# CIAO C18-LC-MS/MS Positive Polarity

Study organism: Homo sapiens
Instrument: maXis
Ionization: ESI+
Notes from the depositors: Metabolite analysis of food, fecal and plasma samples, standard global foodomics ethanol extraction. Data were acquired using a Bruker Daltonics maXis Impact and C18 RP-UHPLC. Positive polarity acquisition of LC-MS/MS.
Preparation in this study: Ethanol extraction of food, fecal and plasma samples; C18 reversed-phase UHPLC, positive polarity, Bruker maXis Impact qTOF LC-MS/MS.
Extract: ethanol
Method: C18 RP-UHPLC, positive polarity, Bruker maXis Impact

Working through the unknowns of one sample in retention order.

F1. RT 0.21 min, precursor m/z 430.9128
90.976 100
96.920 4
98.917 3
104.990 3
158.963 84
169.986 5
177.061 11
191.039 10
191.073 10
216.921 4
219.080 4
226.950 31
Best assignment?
Likely inorganic or metal-containing ion. Confidence 0.80.

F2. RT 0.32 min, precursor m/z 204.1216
85.027 100 C4H5O2+ (loss of C5H13NO2)
99.002 9
114.994 13
123.078 5
133.007 26
142.997 7
144.099 13
177.031 5
204.120 13 C9H18NO4+ (precursor)
What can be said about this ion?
Composition C9H18NO4+; not identified further. A better scan would help confirm this. Confidence 0.94.

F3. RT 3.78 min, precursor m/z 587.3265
87.044 24 C4H7O2+
89.059 52 C4H9O2+
99.043 30 C5H7O2+
111.043 32 C6H7O2+
125.059 15 C7H9O2+
129.054 11 C6H9O3+
131.069 11 C6H11O3+
133.084 100 C6H13O3+
137.059 12
155.069 50 C8H11O3+
173.079 11 C8H13O4+
175.094 8 C8H15O4+
177.112 23 C8H17O4+
195.120 9 C8H19O5+
199.095 9 C10H15O4+
209.075 9
243.122 11 C12H19O5+
283.173 8 C12H27O7+
329.157 14
341.156 10
375.203 8
558.011 8
Best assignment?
Ion formula probably C26H51O14+. Confidence 0.73.

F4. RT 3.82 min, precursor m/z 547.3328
87.044 4 C4H7O2+
89.060 96 C4H9O2+ from *CCOCCO
90.061 9
133.084 100 C6H13O3+ from *CCOCCOCCO
134.090 8
137.035 3
137.063 3
139.007 3
177.111 27 C8H17O4+ from *CCOCCOCCOCCO
279.115 4
285.131 4
286.130 3
293.137 3
295.110 4
329.153 6
334.130 3
345.151 4
Identity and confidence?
[M+H]+ of C24H50O13, probably dodecaethylene glycol, OCCOCCOCCOCCOCCOCCOCCOCCOCCOCCOCCOCCO. Likely class: Organooxygen compounds. Confidence 0.81.
Structure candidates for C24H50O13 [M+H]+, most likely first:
  0.81 dodecaethylene glycol, OCCOCCOCCOCCOCCOCCOCCOCCOCCOCCOCCOCCO
  0.19 none of these

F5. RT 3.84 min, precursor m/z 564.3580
89.060 45 C4H9O2+
125.018 18
133.084 100 C6H13O3+
134.086 10
177.110 20 C8H17O4+
197.076 14
221.132 12
235.131 10 C14H19O3+
279.118 23 C15H19O5+
295.116 21 C15H19O6+
299.081 10
323.146 15
Best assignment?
Tentatively dodecaethylene glycol, OCCOCCOCCOCCOCCOCCOCCOCCOCCOCCOCCOCCO (C24H50O13, [M+NH4]+). Likely class: Organooxygen compounds. Confidence 0.69.
Structure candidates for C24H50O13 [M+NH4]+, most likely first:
  0.69 dodecaethylene glycol, OCCOCCOCCOCCOCCOCCOCCOCCOCCOCCOCCOCCO
  0.03 COC(COCCOCCOCCOCCOCCOCCOCCOCCOCCOCCO)OC
  0.28 none of these

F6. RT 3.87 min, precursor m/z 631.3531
87.044 25 C4H7O2+
89.059 72 C4H9O2+
99.044 39 C5H7O2+
111.043 18 C6H7O2+
125.059 16 C7H9O2+
133.085 100 C6H13O3+
137.058 11
151.094 7 C6H15O4+
155.069 44 C8H11O3+
173.080 21 C8H13O4+
175.094 12 C8H15O4+
177.111 38 C8H17O4+
195.124 8
199.094 17 C10H15O4+
217.105 11 C10H17O5+
239.148 10 C10H23O6+
243.123 10
261.134 10
287.147 8 C14H23O6+
305.157 8 C14H25O7+
357.153 8
631.354 11 C28H55O15+ (precursor)
What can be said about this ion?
C28H55O15+; most likely C28H54O15 as [M+H]+. No structure assigned. Confidence 0.81.
Structure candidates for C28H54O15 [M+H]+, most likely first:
  0.17 OCCOCCOCCOCCOCCOCCOC1COC2C(OCCOCCOCCOCCOCCO)COC12 (in silico)
  0.83 none of these

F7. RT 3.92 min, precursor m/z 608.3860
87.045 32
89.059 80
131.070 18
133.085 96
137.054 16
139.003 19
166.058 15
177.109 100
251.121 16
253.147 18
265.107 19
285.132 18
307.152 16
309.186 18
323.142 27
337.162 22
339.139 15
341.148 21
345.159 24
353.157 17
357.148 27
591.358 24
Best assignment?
Composition C26H58NO14+; not identified further.

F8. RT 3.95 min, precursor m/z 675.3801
87.043 26 C4H7O2+
89.059 68 C4H9O2+
99.042 28 C5H7O2+
111.043 21 C6H7O2+
125.057 15
129.052 10
131.068 22 C6H11O3+
133.084 100 C6H13O3+
134.087 14
137.059 8
155.069 48 C8H11O3+
173.079 15 C8H13O4+
175.095 16 C8H15O4+
177.109 42 C8H17O4+
199.094 15 C10H15O4+
239.149 8
243.120 18 C12H19O5+
261.132 12 C12H21O6+
305.160 13
341.154 13
393.216 8
675.384 10
Identity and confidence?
Ion formula probably C30H59O16+. A better scan would help confirm this. Confidence 0.77.
Structure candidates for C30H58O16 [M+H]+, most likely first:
  0.11 O=C(O)CCCCC(=O)OCCOCCOCCOCCOCCOCCOCCOCCOCCOCCOCCOCCO
  0.03 COC(=O)CCOCCOCCOCCOCCOCCOCCOCCOCCOCCOCCOCCOCCC(=O)OC
  0.86 none of these

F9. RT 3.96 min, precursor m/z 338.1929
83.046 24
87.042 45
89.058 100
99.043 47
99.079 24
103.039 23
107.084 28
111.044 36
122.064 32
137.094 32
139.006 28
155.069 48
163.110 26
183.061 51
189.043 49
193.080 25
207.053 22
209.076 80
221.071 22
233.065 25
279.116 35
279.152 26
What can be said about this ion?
Neutral losses: C3H9N to 279.116. Small ions: 111.044 C6H7O2+, 103.039 C4H7O3+, 89.058 C4H9O2+, 87.042 C4H7O2+.

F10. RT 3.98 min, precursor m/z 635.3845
87.044 7 C4H7O2+
89.059 87 C4H9O2+ from *CCOCCO
131.070 7
133.085 100 C6H13O3+ from *CCOCCOCCO
134.089 7
137.057 5
139.010 4
177.110 45 C8H17O4+ from *CCOCCOCCOCCO
181.081 4
183.065 4
193.081 5
195.096 5
211.064 4
257.067 4
291.113 4
309.124 4
311.148 5
325.122 4
329.157 17 C16H25O7+
330.193 4
635.392 6
Best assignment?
[M+H]+ of C28H58O15, probably HO-PEG14-OH, OCCOCCOCCOCCOCCOCCOCCOCCOCCOCCOCCOCCOCCOCCO. Likely class: Organooxygen compounds. Confidence 0.80.
Structure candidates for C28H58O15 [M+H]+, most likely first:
  0.80 HO-PEG14-OH, OCCOCCOCCOCCOCCOCCOCCOCCOCCOCCOCCOCCOCCOCCO
  0.20 none of these

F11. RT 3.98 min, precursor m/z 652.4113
87.043 14 C4H7O2+
89.059 50 C4H9O2+ from *CCOCCO
117.090 7 C6H13O2+
118.084 6
131.068 6
133.084 100 C6H13O3+ from *CCOCCOCCO
175.101 11
177.110 54 C8H17O4+ from *CCOCCOCCOCCO
178.112 7
197.078 10
221.135 8 C10H21O5+ from *CCOCCOCCOCCOCCO
255.091 6
265.166 8
283.117 6
289.147 6
329.156 16 C16H25O7+
341.154 7
345.148 7
389.136 6
635.387 19
636.386 10
652.407 13 C28H62NO15+ (precursor)
What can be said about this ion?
[M+NH4]+ of C28H58O15, probably HO-PEG14-OH, OCCOCCOCCOCCOCCOCCOCCOCCOCCOCCOCCOCCOCCOCCO. Likely class: Organooxygen compounds. Confidence 0.82.
Structure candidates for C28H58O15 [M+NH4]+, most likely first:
  0.82 HO-PEG14-OH, OCCOCCOCCOCCOCCOCCOCCOCCOCCOCCOCCOCCOCCOCCO
  0.18 none of these

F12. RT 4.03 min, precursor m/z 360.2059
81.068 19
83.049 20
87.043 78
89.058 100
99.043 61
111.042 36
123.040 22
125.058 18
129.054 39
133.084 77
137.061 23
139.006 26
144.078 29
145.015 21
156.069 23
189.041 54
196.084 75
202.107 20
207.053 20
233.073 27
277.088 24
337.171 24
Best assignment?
Small ions: 89.058 C4H9O2+, 87.043 C4H7O2+, 83.049 C5H7O+.

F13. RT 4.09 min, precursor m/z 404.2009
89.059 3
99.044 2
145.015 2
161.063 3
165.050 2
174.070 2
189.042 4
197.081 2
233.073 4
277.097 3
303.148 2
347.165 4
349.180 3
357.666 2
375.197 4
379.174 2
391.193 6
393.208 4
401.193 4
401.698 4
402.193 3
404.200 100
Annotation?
Small ions: 99.044 C5H7O2+, 89.059 C4H9O2+.

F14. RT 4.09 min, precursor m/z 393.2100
83.048 36 C5H7O+
87.043 18 C4H7O2+
89.059 100 C4H9O2+
99.042 40 C5H7O2+
111.043 23 C6H7O2+
125.057 16 C5H10NaO2+
129.054 19 C6H9O3+
133.085 57 C6H13O3+
144.074 15
177.112 22
243.116 20 C10H20NaO5+ (loss of C6H14O4)
261.128 43 C10H22NaO6+ (loss of C6H12O3)
287.145 23
303.141 44
305.155 49
331.168 29 C14H28NaO7+ (loss of C2H6O2)
347.169 80
349.180 35
350.177 14
375.199 34
391.192 93
393.212 32
Identity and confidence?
Tentatively Octaethylene glycol, OCCOCCOCCOCCOCCOCCOCCOCCO (C16H34O9, [M+Na]+). Confidence 0.57.

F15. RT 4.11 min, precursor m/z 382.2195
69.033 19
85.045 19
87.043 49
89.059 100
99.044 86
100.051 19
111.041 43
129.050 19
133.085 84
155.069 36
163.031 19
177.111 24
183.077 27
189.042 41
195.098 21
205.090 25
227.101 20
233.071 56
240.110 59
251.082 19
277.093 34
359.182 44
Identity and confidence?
Small ions: 133.085 C6H13O3+, 99.044 C5H7O2+, 89.059 C4H9O2+, 87.043 C4H7O2+, 69.033 C4H5O+.

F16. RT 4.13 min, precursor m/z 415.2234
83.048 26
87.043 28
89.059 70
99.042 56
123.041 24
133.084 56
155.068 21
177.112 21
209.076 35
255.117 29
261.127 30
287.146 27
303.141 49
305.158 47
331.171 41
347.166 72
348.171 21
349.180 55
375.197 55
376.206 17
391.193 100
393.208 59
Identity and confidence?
Small ions: 89.059 C4H9O2+, 87.043 C4H7O2+.

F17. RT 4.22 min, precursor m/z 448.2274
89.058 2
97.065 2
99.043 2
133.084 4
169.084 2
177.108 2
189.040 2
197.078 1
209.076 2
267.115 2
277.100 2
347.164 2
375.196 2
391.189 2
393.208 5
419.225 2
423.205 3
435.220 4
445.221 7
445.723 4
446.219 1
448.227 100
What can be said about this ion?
Small ions: 97.065 C6H9O+, 89.058 C4H9O2+.

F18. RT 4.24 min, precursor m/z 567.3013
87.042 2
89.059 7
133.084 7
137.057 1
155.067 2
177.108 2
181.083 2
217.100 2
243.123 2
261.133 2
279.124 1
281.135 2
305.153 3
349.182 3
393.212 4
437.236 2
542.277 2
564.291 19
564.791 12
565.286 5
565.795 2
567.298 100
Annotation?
Small ions: 89.059 C4H9O2+, 87.042 C4H7O2+.

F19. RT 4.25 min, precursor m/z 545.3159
87.043 12 C4H7O2+
89.059 82 C4H9O2+
95.050 10
111.042 27 C6H7O2+
113.058 10 C6H9O2+
125.060 11
131.069 11 C6H11O3+
133.084 100 C6H13O3+
137.057 25
155.068 43 C8H11O3+
177.111 40 C8H17O4+
181.082 17
199.094 10 C10H15O4+
209.076 18
243.122 12
287.144 10 C14H23O6+
295.155 11
331.173 14
419.220 10
494.006 11
542.277 14
542.781 33
What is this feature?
Ion formula probably C24H49O13+. A better scan would help confirm this. Confidence 0.76.

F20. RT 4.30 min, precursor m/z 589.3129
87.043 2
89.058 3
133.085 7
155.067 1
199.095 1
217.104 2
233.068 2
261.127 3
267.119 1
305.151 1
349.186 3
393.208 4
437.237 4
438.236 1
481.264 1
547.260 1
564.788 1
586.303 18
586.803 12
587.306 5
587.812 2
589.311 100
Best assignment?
Small ions: 89.058 C4H9O2+, 87.043 C4H7O2+.

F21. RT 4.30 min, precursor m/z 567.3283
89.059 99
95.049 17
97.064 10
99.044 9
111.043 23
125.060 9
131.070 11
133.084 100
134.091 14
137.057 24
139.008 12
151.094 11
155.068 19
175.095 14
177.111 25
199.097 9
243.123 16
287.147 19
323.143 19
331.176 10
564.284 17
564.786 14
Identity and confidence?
Small ions: 99.044 C5H7O2+, 97.064 C6H9O+, 95.049 C6H7O+, 89.059 C4H9O2+.

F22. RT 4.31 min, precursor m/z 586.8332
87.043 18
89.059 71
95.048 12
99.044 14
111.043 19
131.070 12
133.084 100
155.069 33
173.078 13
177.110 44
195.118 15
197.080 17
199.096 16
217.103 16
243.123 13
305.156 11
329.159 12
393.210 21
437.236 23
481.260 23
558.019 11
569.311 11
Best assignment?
Small ions: 99.044 C5H7O2+, 89.059 C4H9O2+, 87.043 C4H7O2+.
